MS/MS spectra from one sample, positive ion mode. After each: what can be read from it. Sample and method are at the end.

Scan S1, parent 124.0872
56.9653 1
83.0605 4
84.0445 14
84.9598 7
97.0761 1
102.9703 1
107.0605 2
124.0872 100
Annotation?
Best ion formula, uncertain: C6H10N3+. Elutes at 6.2 min.

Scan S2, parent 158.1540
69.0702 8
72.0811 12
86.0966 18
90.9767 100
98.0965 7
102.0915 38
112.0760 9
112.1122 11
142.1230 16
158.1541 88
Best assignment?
Likely formula C9H19NO ([M+H]+, ion C9H20NO+). Elutes at 6.2 min.

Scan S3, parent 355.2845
67.0546 58 C5H7+
81.0701 100 C6H9+
95.0856 98 C7H11+
100.0758 41
109.1014 74 C8H13+
121.1014 38 C9H13+
123.1171 36 C9H15+
245.2265 64 C18H29+ (loss of C3H10O4)
263.2370 58 C18H31O+ (loss of C3H8O3)
355.2824 50 C21H39O4+ precursor
Best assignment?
Likely formula C21H38O4 ([M+H]+, ion C21H39O4+). Elutes at 6.3 min.

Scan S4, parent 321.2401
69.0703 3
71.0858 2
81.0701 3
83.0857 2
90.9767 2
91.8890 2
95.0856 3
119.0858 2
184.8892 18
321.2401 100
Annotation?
Best ion formula, uncertain: C18H34NaO3+. A better scan would help confirm this. Elutes at 6.3 min.

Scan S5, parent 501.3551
81.0700 6 C6H9+
85.0650 8 C5H9O+
91.0543 7 C7H7+
111.0807 7 C7H11O+
133.1015 100 C10H13+
149.0964 28 C10H13O+
153.0913 11 C9H13O2+
171.1018 14 C9H15O3+
189.1124 10 C9H17O4+
501.3566 6 C29H50NaO5+ precursor
Which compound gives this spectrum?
Best ion formula, uncertain: C29H50NaO5+. This ion alone may not settle the call. Elutes at 6.2 min.

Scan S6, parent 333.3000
81.0702 8 C6H9+
89.0598 100
95.0858 8 C7H11+
97.0650 13 C6H9O+
101.0601 7 C5H9O2+
133.0863 11
151.0967 60 C6H15O4+ (loss of C13H26)
166.9866 6
189.0062 11
225.0425 7
What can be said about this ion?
Tentatively 2-[2-(2-tridecoxyethoxy)ethoxy]ethanol, CCCCCCCCCCCCCOCCOCCOCCO or a related isomer (C19H40O4, [M+H]+). Elutes at 6.3 min.
Structure candidates for C19H40O4 [M+H]+, most likely first: 0.62 2-[2-(2-tridecoxyethoxy)ethoxy]ethanol, CCCCCCCCCCCCCOCCOCCOCCO | 0.38 none of these

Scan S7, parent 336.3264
57.0704 38 C4H9+
67.0546 43 C5H7+
69.0702 63 C5H9+
81.0701 88 C6H9+
83.0857 52 C6H11+
95.0856 100 C7H11+
97.1013 46 C7H13+
109.1014 63 C8H13+
123.1171 31 C9H15+
319.2999 37 C22H39O+ (loss of NH3)
Identity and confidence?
Tentatively the lipid FA 22:2 amide (C22H41NO, [M+H]+). Elutes at 6.2 min.

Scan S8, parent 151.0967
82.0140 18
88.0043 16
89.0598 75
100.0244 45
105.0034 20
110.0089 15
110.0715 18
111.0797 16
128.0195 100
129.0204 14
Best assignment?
Ion formula C6H15O4+; adduct and structure open. Possibly formed in the source. Some main peaks are unassigned, so the spectrum may be mixed. Elutes at 6.3 min.

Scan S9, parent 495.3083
67.0546 5 C5H7+
69.0702 5 C5H9+
81.0701 8 C6H9+
95.0856 10 C7H11+
97.1013 5 C7H13+
98.9843 52 H4O4P+
109.1013 7 C8H13+
155.0105 100 C3H8O5P+
173.0213 20 C3H10O6P+
229.0472 11 C6H14O7P+
What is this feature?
Likely formula C24H47O8P ([M+H]+, ion C24H48O8P+). Elutes at 6.2 min.

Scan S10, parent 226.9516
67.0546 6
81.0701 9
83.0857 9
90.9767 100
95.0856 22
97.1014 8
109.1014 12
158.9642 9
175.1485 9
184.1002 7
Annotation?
Probably not a sample metabolite as such: salt cluster ion, C3HO4F3Na3+. Elutes at 6.3 min.

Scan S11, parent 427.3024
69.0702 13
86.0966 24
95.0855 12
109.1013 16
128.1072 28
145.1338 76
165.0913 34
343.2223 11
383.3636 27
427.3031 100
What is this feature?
Fragments with one fitting formula: 145.1338 C7H17N2O+, 128.1072 C7H14NO+, 109.1013 C8H13+, 95.0855 C7H11+, 86.0966 C5H12N+, 69.0702 C5H9+. Commonly read as 86.0966 (leucine or isoleucine immonium), though other structures fit. Tentative formulas, best first: C20H39N6O4+, score 0.11. Elutes at 6.3 min.

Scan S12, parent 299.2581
57.0704 93 C4H9+
62.0605 100
69.0702 58 C5H9+
71.0858 92 C5H11+
81.0701 81 C6H9+
83.0857 65 C6H11+
95.0856 55 C7H11+
97.1013 78 C7H13+
123.1171 48 C9H15+ (loss of C9H20O3)
141.1278 81 C9H17O+ (loss of C9H18O2)
Identity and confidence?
Ion formula C18H35O3+; adduct and structure open. Elutes at 6.3 min.
Structure candidates for C18H34O3 [M+H]+, most likely first: 0.12 10-Oxooctadecanoic acid, CCCCCCCCC(=O)CCCCCCCCC(=O)O | 0.07 FA 18:1+1O, CCCCCCCCC1OC1CCCCCCCC(=O)O | 0.81 none of these

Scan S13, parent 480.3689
81.0700 5 C6H9+
89.0598 100
133.0862 61
135.1171 4 C10H15+
177.1124 15
283.1751 53
344.2253 8
345.2379 20
357.2789 36
358.2820 14
What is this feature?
Likely formula C28H46O5 ([M+NH4]+, ion C28H50NO5+). Elutes at 6.3 min.
Structure candidates for C28H46O5 [M+NH4]+, most likely first: 0.25 CC(CCC(=O)OCC=CCO)C1CCC2C3CCC4CC(O)CCC4(C)C3CC(O)C12C | 0.10 CC(CCC(=O)OCC=CCO)C1CCC2C3C(O)CC4CC(O)CCC4(C)C3CCC12C | 0.08 CC(CCC(=O)OCC=CCO)C1CCC2C3CC(O)C4CC(O)CCC4(C)C3CCC12C | 0.57 none of these

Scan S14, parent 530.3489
85.0649 10 C5H9O+
91.0542 7 C7H7+
111.0806 7 C7H11O+
127.0756 7 C7H11O2+
133.1015 100 C10H13+
134.1049 12
149.0963 22 C10H13O+
153.0912 8 C9H13O2+
171.1017 16 C9H15O3+
189.1125 12 C9H17O4+
What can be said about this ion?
Likely formula C31H44O6 ([M+NH4]+, ion C31H48NO6+). Elutes at 6.3 min.

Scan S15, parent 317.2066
57.0704 10 C4H9+
71.0859 11 C5H11+
81.0700 8 C6H9+
83.0857 9 C6H11+
95.0857 8 C7H11+
97.1013 11 C7H13+
265.2526 12
299.2582 15
300.2614 9
317.2065 100 C15H29N2O5+ precursor
What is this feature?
Best ion formula, uncertain: C15H29N2O5+. This spectrum alone may not be enough to confirm it. Elutes at 6.3 min.
